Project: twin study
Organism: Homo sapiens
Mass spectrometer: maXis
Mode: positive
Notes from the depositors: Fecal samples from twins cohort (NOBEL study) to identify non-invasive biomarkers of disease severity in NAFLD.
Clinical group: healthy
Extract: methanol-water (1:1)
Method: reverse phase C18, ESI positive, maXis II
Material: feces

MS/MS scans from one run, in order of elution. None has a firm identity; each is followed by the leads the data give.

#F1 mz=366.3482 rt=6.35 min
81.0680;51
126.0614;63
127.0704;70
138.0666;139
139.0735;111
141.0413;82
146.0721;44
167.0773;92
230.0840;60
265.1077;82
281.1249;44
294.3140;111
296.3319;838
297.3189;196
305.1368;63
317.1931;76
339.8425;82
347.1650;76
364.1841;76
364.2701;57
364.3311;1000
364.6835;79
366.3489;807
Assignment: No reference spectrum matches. Candidate ion formulas, none certain: C22H44N3O+ (score 0.21, explains 41%).

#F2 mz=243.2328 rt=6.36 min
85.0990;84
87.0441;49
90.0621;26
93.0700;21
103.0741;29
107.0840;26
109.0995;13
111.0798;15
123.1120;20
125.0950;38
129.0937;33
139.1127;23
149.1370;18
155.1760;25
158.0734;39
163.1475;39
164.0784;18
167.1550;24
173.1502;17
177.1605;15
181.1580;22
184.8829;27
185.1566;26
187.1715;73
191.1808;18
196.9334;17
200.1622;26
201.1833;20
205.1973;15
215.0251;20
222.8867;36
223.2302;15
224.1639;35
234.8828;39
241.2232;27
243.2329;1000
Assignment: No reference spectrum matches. No confident formula. By mass alone: 87.0441 C4H7O2+.

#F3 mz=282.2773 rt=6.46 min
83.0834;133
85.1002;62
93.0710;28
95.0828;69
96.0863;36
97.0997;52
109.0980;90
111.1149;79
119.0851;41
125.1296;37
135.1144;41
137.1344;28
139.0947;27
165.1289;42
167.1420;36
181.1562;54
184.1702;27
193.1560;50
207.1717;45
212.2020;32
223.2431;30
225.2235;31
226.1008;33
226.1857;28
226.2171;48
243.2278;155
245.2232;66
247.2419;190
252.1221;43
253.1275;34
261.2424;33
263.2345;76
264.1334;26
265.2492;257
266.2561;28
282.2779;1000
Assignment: Ion formula probably C18H36NO+.

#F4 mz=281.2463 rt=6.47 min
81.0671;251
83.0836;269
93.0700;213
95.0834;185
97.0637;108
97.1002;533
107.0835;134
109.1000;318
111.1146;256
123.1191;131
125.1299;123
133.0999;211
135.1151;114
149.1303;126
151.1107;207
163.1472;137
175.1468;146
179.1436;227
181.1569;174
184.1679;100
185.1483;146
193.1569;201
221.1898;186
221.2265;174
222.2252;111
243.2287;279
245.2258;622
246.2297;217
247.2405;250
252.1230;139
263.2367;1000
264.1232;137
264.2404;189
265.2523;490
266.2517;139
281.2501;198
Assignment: The ion is C18H33O2+.

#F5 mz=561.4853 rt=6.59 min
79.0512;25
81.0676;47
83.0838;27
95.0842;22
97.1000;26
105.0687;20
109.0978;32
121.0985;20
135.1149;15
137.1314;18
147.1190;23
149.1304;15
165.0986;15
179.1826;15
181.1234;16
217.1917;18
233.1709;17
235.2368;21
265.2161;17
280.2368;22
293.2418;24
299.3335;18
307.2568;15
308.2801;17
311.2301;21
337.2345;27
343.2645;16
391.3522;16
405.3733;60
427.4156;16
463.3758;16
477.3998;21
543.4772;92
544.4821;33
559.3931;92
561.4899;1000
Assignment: Ion formula probably C36H65O4+. A better scan would help confirm this.

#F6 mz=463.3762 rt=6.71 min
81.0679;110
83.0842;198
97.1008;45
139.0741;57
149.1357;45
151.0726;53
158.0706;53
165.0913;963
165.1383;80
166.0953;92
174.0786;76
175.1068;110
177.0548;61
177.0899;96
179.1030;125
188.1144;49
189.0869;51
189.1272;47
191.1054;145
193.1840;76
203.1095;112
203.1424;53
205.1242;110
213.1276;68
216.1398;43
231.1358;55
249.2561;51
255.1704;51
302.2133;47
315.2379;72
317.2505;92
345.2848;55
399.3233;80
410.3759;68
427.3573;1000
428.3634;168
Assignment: [M+H]+ of C29H50O4; a weak lead is Cc1c(C)c2c(c(C)c1O)CCC(C)(CCCC(C)CCCC(C)(O)CCCC(C)(C)O)O2 or something close to it. Likely class: Prenol lipids. Confidence 0.50.
Peaks:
  m/z 427.3573 C29H47O2+ (loss of 2 H2O)
  m/z 399.3233 C27H43O2+ (loss of C2H8O2)
  m/z 249.2561 C18H33+
  m/z 231.1358 C15H19O2+
  m/z 213.1276 C15H17O+
  m/z 203.1424 C14H19O+
  m/z 191.1054 C12H15O2+
  m/z 189.1272 C13H17O+
  m/z 177.0899 C11H13O2+
  m/z 177.0548 C10H9O3+
  m/z 165.0913 C10H13O2+
  m/z 139.0741 C8H11O2+
  m/z 97.1008 C7H13+
  m/z 83.0842 C6H11+
Chance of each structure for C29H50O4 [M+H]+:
  0.37 Cc1c(C)c2c(c(C)c1O)CCC(C)(CCCC(C)CCCC(C)(O)CCCC(C)(C)O)O2
  0.10 CC1=C(C)C(=O)C(CCC(C)(O)CCCC(C)CCCC(C)CCCC(C)(C)O)=C(C)C1=O
  0.09 Cc1c(C)c2c(c(C)c1O)CCC(C)(CCCC(C)CC(O)CC(C)CCCC(C)(C)O)O2
  0.04 Cc1c(C)c2c(c(C)c1O)CC(O)C(C)(CCCC(C)CCCC(C)CCCC(C)CO)O2 (in silico)
  0.40 not listed

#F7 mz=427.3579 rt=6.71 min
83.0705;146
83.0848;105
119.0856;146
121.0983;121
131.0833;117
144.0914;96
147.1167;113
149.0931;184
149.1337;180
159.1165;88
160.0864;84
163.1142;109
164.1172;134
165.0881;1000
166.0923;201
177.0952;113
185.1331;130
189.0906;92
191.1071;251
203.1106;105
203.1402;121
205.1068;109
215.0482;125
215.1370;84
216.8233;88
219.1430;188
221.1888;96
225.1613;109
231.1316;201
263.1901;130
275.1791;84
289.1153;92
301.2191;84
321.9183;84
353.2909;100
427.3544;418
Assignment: Ion formula probably C29H47O2+. Much of the strong signal is not assigned to this ion.

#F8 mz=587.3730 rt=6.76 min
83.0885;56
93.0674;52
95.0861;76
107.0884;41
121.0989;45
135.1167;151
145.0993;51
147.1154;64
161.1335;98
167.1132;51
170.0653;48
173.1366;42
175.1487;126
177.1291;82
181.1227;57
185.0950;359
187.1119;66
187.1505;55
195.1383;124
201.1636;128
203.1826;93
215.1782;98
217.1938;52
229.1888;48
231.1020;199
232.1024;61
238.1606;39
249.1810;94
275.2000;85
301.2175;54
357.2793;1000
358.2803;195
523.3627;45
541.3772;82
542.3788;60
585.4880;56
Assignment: Ion formula probably C38H51O5+. This ion alone may not settle the call. Confidence 0.82.
Peaks:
  m/z 357.2793 C24H37O2+
  m/z 275.2000 C18H27O2+
  m/z 231.1020 C14H15O3+
  m/z 217.1938 C16H25+
  m/z 215.1782 C16H23+
  m/z 201.1636 C15H21+
  m/z 195.1383 C12H19O2+
  m/z 187.1119 C13H15O+
  m/z 185.0950 C13H13O+
  m/z 181.1227 C11H17O2+
  m/z 147.1154 C11H15+
  m/z 135.1167 C10H15+
  m/z 95.0861 C7H11+

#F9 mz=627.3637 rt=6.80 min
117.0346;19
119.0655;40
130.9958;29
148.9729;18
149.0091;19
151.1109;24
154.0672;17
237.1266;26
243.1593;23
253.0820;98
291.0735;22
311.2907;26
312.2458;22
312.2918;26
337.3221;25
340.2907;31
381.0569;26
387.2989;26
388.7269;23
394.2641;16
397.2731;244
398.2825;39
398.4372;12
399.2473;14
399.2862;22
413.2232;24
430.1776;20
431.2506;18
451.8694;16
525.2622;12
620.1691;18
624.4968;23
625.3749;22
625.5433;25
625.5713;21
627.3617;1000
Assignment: Ion C38H52NaO6+, likely [M+Na]+ of C38H52O6; structure open. This ion alone may not settle the call. Confidence 0.81.
Peaks:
  m/z 627.3617 C38H52NaO6+ (precursor)
  m/z 525.2622 C32H38NaO5+ (loss of C6H14O)
  m/z 399.2473 C23H36NaO4+
  m/z 398.2825 C26H38O3+•
  m/z 397.2731 C26H37O3+
  m/z 253.0820 C14H14NaO3+
  m/z 243.1593 C13H23O4+
  m/z 237.1266 C17H17O+
  m/z 151.1109 C10H15O+

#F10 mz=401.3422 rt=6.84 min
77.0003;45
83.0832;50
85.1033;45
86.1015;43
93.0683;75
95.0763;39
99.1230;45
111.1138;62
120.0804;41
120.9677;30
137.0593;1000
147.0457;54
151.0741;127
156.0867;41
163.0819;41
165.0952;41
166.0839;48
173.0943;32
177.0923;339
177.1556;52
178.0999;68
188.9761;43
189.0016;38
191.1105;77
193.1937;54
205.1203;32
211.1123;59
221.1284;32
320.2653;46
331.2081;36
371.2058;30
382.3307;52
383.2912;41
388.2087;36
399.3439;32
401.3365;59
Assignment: Ion C27H45O2+, likely [M+H]+ of C27H44O2; structure open. Confidence 0.77.
Peaks:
  m/z 401.3365 C27H45O2+ (precursor)
  m/z 193.1937 C14H25+
  m/z 151.0741 C9H11O2+
  m/z 137.0593 C8H9O2+
Chance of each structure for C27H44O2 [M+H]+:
  0.04 CC(C)=CCCC(C)CCCC(C)CCCC1(C)CCc2cc(O)cc(C)c2O1
  0.04 CC(=CCCC(C)CCCC1(C)CCc2cc(O)cc(C)c2O1)CCCC(C)C
  0.03 CC(=CCCC1(C)CCc2cc(O)cc(C)c2O1)CCCC(C)CCCC(C)C
  0.89 not listed

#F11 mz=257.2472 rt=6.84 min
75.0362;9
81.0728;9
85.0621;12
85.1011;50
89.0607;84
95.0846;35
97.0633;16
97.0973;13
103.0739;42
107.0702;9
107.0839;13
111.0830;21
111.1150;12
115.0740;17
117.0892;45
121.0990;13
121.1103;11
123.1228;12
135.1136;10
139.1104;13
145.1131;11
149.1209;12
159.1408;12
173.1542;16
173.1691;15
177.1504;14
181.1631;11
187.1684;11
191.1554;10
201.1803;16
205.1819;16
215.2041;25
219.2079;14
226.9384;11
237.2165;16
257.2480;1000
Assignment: The ion is C16H33O2+. A better scan would help confirm this.

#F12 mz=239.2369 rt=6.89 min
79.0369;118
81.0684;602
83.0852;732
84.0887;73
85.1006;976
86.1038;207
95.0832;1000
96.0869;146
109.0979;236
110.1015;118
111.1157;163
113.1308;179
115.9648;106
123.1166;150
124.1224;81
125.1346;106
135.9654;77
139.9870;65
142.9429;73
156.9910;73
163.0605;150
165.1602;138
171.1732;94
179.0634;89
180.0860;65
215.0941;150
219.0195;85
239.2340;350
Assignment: The ion is C16H31O+. A better scan would help confirm this.

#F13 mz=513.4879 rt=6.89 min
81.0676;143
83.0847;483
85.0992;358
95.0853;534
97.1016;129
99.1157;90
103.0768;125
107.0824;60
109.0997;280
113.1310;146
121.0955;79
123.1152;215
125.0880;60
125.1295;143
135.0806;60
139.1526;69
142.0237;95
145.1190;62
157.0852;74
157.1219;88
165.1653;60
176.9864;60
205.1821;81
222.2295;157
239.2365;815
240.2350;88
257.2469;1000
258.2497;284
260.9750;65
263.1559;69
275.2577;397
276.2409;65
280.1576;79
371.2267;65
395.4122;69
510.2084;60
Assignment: Ion formula probably C32H65O4+. Confidence 0.88.
Peaks:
  m/z 275.2577 C16H35O3+
  m/z 257.2469 C16H33O2+
  m/z 239.2365 C16H31O+
  m/z 157.1219 C9H17O2+
  m/z 157.0852 C8H13O3+
  m/z 135.0806 C9H11O+
  m/z 99.1157 C7H15+
  m/z 97.1016 C7H13+
  m/z 95.0853 C7H11+
  m/z 83.0847 C6H11+

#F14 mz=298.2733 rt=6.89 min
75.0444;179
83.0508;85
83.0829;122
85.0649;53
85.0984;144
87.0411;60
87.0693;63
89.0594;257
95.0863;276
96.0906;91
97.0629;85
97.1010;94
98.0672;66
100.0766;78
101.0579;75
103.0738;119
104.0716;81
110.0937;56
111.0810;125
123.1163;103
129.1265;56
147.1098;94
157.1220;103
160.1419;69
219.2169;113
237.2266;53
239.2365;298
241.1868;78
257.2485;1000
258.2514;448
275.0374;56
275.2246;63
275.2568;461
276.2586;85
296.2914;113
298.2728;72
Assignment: The ion is C18H36NO2+.

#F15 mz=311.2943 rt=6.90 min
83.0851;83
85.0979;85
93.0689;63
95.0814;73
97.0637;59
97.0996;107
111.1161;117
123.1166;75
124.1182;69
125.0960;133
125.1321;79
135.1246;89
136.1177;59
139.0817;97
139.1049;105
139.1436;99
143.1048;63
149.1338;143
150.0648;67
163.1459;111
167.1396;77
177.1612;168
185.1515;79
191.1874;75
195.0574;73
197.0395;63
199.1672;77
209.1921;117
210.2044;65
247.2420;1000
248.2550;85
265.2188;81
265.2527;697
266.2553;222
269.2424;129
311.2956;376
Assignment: Ion C20H39O2+, likely [M+H]+ of C20H38O2; structure open. Likely class: Fatty Acyls. Confidence 0.74.
Peaks:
  m/z 311.2956 C20H39O2+ (precursor)
  m/z 265.2527 C18H33O+ (loss of C2H6O)
  m/z 247.2420 C18H31+ (loss of C2H8O2)
  m/z 199.1672 C12H23O2+ (loss of C8H16)
  m/z 125.1321 C9H17+ (loss of C11H22O2)
  m/z 125.0960 C8H13O+ (loss of C12H26O)
  m/z 123.1166 C9H15+ (loss of C11H24O2)
  m/z 111.1161 C8H15+
  m/z 97.0637 C6H9O+
  m/z 93.0689 C7H9+
  m/z 83.0851 C6H11+

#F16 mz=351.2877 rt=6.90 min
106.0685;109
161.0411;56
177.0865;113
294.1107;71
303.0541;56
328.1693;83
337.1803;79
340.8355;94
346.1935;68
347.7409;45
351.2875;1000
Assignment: Ion formula probably C20H40NaO3+. This ion alone may not settle the call.
